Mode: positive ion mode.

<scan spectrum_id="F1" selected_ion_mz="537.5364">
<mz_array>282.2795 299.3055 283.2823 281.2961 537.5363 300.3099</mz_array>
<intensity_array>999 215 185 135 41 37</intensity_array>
<ion>"C18H36NO+" "C18H39N2O+" "" "C18H37N2+" "C34H69N2O2+ (precursor)" ""</ion>
</scan>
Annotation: Tentatively N-[2-(hexadecanoylamino)ethyl]hexadecanamide, CCCCCCCCCCCCCCCC(=O)NCCNC(=O)CCCCCCCCCCCCCCC or a related isomer (C34H68N2O2, [M+H]+). Likely class: Fatty Acyls. (p = 0.68). RT = 11.9 min.
Ranked candidates for C34H68N2O2 [M+H]+: 0.68 N-[2-(hexadecanoylamino)ethyl]hexadecanamide, CCCCCCCCCCCCCCCC(=O)NCCNC(=O)CCCCCCCCCCCCCCC | 0.32 none of these

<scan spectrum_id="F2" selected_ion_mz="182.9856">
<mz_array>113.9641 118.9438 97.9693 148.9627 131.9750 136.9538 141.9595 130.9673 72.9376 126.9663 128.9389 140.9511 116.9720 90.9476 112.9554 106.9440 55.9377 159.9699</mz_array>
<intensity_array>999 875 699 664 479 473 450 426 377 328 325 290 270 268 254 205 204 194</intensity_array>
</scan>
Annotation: Likely inorganic or metal-containing ion. (p = 0.80). RT = 13.3 min

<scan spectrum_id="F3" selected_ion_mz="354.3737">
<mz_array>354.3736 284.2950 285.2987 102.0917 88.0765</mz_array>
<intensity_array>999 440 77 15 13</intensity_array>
<ion>"C23H48NO+ (precursor)" "C18H38NO+ (loss of C5H10)" "" "" ""</ion>
</scan>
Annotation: Likely formula C23H47NO ([M+H]+, ion C23H48NO+). Likely class: Fatty Acyls. (p = 1.00). RT = 10.1 min.
Ranked candidates for C23H47NO [M+H]+: 0.30 amylamine-C18:0, CCCCCCCCCCCCCCCCCC(=O)NCCCCC | 0.14 N-(3-methylbutyl)octadecanamide, CCCCCCCCCCCCCCCCCC(=O)NCCC(C)C | 0.05 CCCCCNC(=O)CCCCCCCCCCCCCCC(C)C (in silico) | 0.04 CCCCCCCCCCCCCCCCCC(=O)NCC(C)CC (in silico) | 0.47 none of these

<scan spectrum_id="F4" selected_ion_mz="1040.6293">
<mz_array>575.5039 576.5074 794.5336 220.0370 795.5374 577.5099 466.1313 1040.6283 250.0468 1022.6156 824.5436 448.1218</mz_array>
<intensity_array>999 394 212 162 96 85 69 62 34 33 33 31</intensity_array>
<ion>"C37H67O4+" "" "" "C7H11NO5P+" "" "" "C28H20NO6+" "C51H95NO18P+ (precursor)" "" "" "" ""</ion>
</scan>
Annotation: Likely formula C51H94NO18P ([M+H]+, ion C51H95NO18P+). (p = 0.82). RT = 10.4 min

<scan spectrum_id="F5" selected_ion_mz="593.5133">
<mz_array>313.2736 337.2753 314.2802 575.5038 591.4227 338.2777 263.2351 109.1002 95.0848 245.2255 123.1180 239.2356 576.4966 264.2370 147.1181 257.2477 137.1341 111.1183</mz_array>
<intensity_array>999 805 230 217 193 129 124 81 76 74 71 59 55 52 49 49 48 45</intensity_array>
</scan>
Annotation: Precursor loses H2O to 575.5038. Tentative formulas, best first: C37H69O5+ 0.93. Under C37H69O5+: assigned ions: 575.5038 C37H67O4+, 337.2753 C21H37O3+, 313.2736 C19H37O3+, 257.2477 C16H33O2+, 147.1181 C11H15+, 123.1180 C9H15+, 95.0848 C7H11+. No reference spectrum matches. RT = 10.6 min

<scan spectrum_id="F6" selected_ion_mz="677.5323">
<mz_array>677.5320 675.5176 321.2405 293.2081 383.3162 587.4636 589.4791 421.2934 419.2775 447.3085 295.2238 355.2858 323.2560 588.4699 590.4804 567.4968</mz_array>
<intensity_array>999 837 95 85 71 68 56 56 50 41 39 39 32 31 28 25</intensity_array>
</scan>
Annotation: Best ion formula, uncertain: C39H74NaO7+. RT = 11.7 min

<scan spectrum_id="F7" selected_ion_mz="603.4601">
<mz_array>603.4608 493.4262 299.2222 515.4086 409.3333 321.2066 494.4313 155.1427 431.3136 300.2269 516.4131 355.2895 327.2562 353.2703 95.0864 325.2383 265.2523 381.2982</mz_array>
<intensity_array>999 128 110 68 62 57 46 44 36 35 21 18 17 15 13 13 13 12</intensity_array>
<ion>"C35H64NaO6+ (precursor)" "C31H57O4+ (loss of C4H7NaO2)" "C17H31O4+" "C31H56NaO4+ (loss of C4H8O2)" "C25H45O4+ (loss of C10H19NaO2)" "C19H29O4+" "" "C10H19O+" "C25H44NaO4+ (loss of C10H20O2)" "" "" "" "" "C21H37O4+" "C7H11+" "C19H33O4+" "" "C21H42NaO4+"</ion>
</scan>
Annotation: Best ion formula, uncertain: C35H64NaO6+. RT = 11.9 min

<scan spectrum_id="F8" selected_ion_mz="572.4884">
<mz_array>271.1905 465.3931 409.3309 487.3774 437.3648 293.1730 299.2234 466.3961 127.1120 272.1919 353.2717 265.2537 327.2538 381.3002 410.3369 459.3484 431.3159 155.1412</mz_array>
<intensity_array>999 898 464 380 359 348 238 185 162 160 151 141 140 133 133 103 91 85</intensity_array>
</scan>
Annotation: Best ion formula, uncertain: C33H66NO6+. RT = 11.3 min

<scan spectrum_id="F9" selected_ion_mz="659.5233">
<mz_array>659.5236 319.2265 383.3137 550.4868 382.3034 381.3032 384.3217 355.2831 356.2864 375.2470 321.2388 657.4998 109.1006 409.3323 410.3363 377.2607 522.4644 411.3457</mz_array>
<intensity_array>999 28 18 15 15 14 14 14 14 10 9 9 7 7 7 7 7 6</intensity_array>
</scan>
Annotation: Best ion formula, uncertain: C39H72NaO6+. A better scan would help confirm this. RT = 11.6 min

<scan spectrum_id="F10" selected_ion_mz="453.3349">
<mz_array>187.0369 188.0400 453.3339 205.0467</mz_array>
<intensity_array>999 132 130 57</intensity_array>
<ion>"C9H8NaO3+" "" "C28H46NaO3+ (precursor)" ""</ion>
</scan>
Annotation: Best ion formula, uncertain: C28H46NaO3+. (p = 0.58). RT = 10.7 min.
Ranked candidates for C28H46O3 [M+Na]+: 0.11 Cc1c(O)cc2c(c1C=O)OC(C)(CCCC(C)CCCC(C)CCCC(C)C)CC2 | 0.10 Cc1cc(O)c(C=O)c2c1OC(C)(CCCC(C)CCCC(C)CCCC(C)C)CC2 | 0.06 CC(=O)c1c(O)ccc2c1OC(C)(CCCC(C)CCCC(C)CCCC(C)C)CC2 | 0.04 CC(=O)c1cc2c(cc1O)OC(C)(CCCC(C)CCCC(C)CCCC(C)C)CC2 | 0.69 none of these

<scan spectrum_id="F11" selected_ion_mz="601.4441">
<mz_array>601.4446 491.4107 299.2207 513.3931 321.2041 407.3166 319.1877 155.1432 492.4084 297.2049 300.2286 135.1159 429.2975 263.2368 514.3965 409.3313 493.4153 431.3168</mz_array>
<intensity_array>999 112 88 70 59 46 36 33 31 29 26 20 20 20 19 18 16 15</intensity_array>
<ion>"C35H62NaO6+ (precursor)" "C31H55O4+ (loss of C4H7NaO2)" "C15H32NaO4+" "C31H54NaO4+ (loss of C4H8O2)" "C17H30NaO4+" "C25H43O4+ (loss of C10H19NaO2)" "" "C10H19O+" "" "C15H30NaO4+" "" "" "C25H42NaO4+ (loss of C10H20O2)" "C18H31O+" "" "" "" "C27H43O4+ (loss of C8H19NaO2)"</ion>
</scan>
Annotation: Best ion formula, uncertain: C35H62NaO6+. RT = 11.4 min

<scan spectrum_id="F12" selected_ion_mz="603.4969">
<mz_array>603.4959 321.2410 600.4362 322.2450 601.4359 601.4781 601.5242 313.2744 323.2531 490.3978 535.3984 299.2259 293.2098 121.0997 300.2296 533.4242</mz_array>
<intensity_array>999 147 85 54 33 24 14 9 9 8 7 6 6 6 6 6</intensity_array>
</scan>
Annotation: Best ion formula, uncertain: C36H68NaO5+. RT = 11.0 min

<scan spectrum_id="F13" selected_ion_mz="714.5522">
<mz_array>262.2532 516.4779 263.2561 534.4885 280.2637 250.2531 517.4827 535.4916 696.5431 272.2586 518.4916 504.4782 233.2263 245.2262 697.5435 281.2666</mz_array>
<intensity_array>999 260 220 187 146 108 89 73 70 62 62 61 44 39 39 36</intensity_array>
<ion>"C18H32N+" "C34H62NO2+ (loss of C6H14O7)" "" "C34H64NO3+ (loss of C6H12O6)" "C18H34NO+" "C17H32N+" "" "" "C40H74NO8+ (loss of H2O)" "C16H34NO2+" "" "C33H62NO2+" "C17H29+" "" "" ""</ion>
</scan>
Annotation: A weak lead: HexCer 34:2;O3, C40H75NO9, [M+H]+. (p = 0.53). RT = 9.9 min

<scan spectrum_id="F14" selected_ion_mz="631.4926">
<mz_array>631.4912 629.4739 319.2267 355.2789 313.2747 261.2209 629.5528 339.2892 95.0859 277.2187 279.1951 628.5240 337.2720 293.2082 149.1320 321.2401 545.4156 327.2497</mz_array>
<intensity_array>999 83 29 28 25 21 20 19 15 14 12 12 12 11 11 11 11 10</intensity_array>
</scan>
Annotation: Best ion formula, uncertain: C37H68NaO6+. A better scan would help confirm this. RT = 11.0 min

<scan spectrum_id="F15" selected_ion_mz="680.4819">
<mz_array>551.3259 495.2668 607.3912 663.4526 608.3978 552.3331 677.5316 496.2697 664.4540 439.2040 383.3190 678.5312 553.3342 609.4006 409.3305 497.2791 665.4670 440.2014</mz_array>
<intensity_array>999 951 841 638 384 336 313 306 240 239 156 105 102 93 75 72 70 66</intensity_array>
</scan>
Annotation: Best ion formula, uncertain: C42H67NO4P+. RT = 11.8 min

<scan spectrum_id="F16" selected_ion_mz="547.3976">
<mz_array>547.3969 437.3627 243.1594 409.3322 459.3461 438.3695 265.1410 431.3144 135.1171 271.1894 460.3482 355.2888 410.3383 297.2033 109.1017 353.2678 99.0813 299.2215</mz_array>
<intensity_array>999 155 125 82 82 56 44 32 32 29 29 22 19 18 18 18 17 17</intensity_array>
<ion>"C31H56NaO6+ (precursor)" "" "C13H23O4+" "C25H45O4+ (loss of C6H11NaO2)" "C27H48NaO4+ (loss of C4H8O2)" "" "C13H22NaO4+" "C25H44NaO4+ (loss of C6H12O2)" "C10H15+" "C13H28NaO4+" "" "" "" "" "C8H13+" "C19H38NaO4+ (loss of C12H18O2)" "C6H11O+" "C17H31O4+"</ion>
</scan>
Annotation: Best ion formula, uncertain: C31H56NaO6+. RT = 10.9 min

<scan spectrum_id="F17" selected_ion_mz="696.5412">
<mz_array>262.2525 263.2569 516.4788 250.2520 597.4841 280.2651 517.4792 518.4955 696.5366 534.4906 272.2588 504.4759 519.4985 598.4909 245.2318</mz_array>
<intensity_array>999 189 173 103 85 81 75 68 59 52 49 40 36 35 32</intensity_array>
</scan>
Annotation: Ion formula C40H74NO8+; adduct and structure open. RT = 10.0 min

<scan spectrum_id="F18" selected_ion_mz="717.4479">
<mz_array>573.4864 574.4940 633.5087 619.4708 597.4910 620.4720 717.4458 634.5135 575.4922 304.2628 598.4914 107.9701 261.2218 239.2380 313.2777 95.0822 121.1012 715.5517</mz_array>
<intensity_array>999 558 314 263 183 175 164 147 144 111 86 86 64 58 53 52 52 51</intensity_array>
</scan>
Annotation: Ion formula C39H67NaO8P+; adduct and structure open. RT = 13.1 min

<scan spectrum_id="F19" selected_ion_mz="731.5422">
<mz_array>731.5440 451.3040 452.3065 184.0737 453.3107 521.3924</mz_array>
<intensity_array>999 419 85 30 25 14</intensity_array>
<ion>"C42H76NaO8+ (precursor)" "C24H44NaO6+" "" "" "" ""</ion>
</scan>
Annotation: Likely formula C42H76O8 ([M+Na]+, ion C42H76NaO8+). (p = 0.73). RT = 10.8 min.
Ranked candidates for C42H76O8 [M+Na]+: 0.17 CCCCCC=CCC=CCCCCCCCC(=O)OC1OC(COC(=O)CCCCCCCCCCCCCCCCC)C(O)C(O)C1O (in silico) | 0.83 none of these

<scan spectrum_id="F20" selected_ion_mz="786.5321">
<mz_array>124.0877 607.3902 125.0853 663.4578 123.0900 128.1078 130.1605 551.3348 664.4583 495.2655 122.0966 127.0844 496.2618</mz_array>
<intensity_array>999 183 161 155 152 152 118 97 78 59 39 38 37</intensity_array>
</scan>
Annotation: Small ions: 128.1078 C7H14NO+, 124.0877 C6H10N3+. No confident formula. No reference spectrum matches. RT = 11.8 min

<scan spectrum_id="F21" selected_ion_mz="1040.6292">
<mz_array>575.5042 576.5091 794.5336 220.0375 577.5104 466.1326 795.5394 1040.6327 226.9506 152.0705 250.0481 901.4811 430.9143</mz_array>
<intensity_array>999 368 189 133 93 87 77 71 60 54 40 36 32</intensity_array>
<ion>"C37H67O4+" "" "" "C7H11NO5P+" "" "C14H29NO14P+" "" "C51H95NO18P+ (precursor)" "" "C8H10NO2+" "C8H13NO6P+" "" ""</ion>
</scan>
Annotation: Likely formula C51H94NO18P ([M+H]+, ion C51H95NO18P+). (p = 0.81). RT = 13.2 min

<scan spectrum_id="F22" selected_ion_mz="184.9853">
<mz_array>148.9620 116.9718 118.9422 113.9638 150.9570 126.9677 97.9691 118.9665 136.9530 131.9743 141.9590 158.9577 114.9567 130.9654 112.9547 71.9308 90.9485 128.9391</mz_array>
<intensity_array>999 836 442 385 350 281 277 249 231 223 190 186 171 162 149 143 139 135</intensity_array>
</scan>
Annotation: Likely inorganic or metal-containing ion. (p = 0.80). RT = 13.3 min

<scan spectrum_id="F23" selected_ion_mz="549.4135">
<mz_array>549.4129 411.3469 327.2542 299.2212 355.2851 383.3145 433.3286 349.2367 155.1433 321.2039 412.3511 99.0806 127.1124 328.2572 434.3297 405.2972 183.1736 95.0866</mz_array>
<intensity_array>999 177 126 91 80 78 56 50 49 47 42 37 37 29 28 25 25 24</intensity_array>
<ion>"C31H58NaO6+ (precursor)" "" "C19H35O4+" "" "C21H39O4+ (loss of C10H19NaO2)" "C21H44NaO4+ (loss of C10H14O2)" "" "C19H34NaO4+" "C10H19O+" "C17H30NaO4+" "" "C6H11O+" "C8H15O+" "" "" "" "" "C7H11+"</ion>
</scan>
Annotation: Best ion formula, uncertain: C31H58NaO6+. RT = 11.2 min

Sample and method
Source given for the study: food metagenome
MS platform: maXis
Preparation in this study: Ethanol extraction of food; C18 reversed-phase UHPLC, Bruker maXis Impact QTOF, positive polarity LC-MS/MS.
Extract: ethanol
Method: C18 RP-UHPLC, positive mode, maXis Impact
Material: TWIX_Chocolate_Fudge_Cookie_Bars
Dataset: GFOP - Food - Plate23 candy complex
